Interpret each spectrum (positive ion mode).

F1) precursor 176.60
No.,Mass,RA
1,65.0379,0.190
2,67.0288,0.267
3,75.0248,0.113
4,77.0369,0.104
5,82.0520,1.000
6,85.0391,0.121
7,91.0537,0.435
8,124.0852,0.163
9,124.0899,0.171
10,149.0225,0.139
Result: No confident match or formula. RT = 1084 s

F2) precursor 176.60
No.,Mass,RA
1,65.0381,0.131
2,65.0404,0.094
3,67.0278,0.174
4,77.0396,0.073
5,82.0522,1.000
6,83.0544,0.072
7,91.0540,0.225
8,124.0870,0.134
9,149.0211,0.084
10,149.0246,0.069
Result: No annotation. RT = 1080 s

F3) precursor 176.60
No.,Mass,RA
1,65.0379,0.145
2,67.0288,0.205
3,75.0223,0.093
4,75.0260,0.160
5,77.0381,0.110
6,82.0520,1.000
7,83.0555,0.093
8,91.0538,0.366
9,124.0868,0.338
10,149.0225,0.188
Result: Unknown. RT = 1085 s

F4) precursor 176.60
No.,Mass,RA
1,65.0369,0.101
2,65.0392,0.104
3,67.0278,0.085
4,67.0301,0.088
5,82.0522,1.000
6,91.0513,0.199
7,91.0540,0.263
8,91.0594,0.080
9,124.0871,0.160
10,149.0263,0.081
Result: Unassigned. RT = 1078 s

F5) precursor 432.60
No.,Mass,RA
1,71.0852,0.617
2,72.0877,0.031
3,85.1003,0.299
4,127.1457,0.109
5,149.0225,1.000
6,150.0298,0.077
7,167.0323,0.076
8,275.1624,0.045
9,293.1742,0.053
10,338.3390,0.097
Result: Small ions: 150.0298 C6H4N3O2+, 71.0852 C5H11+. RT = 1085 s

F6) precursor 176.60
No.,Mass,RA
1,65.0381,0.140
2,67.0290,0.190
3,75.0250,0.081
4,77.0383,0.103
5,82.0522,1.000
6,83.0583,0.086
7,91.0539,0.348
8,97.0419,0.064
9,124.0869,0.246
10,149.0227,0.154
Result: Not annotated. RT = 1081 s

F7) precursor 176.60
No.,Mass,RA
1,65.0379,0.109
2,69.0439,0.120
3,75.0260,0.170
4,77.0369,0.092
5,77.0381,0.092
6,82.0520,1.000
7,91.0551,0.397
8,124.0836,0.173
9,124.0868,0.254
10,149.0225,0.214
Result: Not annotated. RT = 1077 s

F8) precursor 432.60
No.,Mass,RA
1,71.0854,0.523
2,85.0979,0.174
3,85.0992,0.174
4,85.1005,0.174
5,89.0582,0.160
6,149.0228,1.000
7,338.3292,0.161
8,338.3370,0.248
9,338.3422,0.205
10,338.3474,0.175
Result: Small ions: 71.0854 C5H11+. RT = 1081 s

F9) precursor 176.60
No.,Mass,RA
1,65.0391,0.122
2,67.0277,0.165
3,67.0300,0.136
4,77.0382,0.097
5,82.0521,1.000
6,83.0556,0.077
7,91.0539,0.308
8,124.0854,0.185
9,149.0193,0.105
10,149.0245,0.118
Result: Unassigned. RT = 1076 s

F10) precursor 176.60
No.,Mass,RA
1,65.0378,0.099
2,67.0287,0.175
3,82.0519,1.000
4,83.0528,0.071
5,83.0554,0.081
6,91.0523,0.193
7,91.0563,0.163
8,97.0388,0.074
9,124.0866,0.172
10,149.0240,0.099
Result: No annotation. RT = 1082 s

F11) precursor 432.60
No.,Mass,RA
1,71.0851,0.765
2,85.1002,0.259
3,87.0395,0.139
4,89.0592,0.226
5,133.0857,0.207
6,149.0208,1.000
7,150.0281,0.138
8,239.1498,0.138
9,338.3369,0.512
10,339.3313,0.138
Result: Small ions: 133.0857 C6H13O3+, 71.0851 C5H11+. Commonly read as 133.0857 (polyethylene glycol unit), though other structures fit. RT = 1077 s

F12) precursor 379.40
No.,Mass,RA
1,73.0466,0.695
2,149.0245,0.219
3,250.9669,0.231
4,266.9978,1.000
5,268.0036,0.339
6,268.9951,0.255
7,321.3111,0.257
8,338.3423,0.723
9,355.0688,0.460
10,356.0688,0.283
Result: Unknown. RT = 1076 s

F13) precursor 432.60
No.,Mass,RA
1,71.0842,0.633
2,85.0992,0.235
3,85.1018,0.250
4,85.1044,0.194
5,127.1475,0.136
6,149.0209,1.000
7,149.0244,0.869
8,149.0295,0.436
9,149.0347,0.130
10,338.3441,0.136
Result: No confident match or formula. RT = 1081 s

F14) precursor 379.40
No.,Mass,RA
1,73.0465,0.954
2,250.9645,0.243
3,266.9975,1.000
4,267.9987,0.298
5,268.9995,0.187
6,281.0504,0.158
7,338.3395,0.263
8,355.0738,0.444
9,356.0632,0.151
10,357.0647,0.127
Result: No annotation. RT = 1077 s

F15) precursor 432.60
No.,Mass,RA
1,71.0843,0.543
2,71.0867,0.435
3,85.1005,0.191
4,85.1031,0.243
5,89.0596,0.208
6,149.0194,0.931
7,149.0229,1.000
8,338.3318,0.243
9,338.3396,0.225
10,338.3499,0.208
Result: Small ions: 89.0596 C4H9O2+. Commonly read as 89.0596 (polyethylene glycol unit), though other structures fit. RT = 1080 s

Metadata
Run type: blank
Method: in-house method, reversed-phase LC-HRMS
Tags: Network
Accession: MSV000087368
